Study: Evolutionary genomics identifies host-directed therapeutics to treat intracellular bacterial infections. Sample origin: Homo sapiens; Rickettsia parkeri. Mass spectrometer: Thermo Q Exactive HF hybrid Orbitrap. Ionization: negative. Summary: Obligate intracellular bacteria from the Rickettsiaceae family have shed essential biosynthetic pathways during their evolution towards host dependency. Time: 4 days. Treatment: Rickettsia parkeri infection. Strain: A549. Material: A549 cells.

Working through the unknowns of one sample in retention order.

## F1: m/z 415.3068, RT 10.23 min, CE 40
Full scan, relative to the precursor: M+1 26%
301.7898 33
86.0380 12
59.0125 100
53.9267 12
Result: Best ion formula, uncertain: C23H43O6-.

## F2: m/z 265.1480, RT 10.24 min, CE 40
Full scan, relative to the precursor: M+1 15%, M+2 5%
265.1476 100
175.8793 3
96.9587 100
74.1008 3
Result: Best ion formula, uncertain: C12H25O4S-.

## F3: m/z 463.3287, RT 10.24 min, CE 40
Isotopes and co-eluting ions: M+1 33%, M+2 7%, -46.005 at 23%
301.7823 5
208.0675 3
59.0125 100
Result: Best ion formula, uncertain: C24H47O8-. A better scan would help confirm this.

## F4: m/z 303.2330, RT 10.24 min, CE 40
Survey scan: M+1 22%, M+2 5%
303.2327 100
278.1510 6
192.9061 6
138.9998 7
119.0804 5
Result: Best ion formula, uncertain: C20H31O2-. A better scan would help confirm this.

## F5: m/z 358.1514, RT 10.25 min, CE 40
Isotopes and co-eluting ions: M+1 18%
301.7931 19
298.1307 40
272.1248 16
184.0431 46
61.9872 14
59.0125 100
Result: Reads as metal adduct ion.

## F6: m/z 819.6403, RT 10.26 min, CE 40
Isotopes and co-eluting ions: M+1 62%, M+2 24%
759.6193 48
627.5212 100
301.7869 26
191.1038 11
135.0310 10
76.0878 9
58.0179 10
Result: No confident match or formula.

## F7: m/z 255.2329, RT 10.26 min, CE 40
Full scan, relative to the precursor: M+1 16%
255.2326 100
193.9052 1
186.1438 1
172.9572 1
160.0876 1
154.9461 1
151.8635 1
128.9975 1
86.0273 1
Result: Best ion formula, uncertain: C16H31O2-. A better scan would help confirm this.

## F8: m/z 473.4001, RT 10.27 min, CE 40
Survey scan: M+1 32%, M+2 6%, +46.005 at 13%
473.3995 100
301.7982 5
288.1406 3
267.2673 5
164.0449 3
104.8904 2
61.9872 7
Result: Best ion formula, uncertain: C31H53O3-. A better scan would help confirm this.
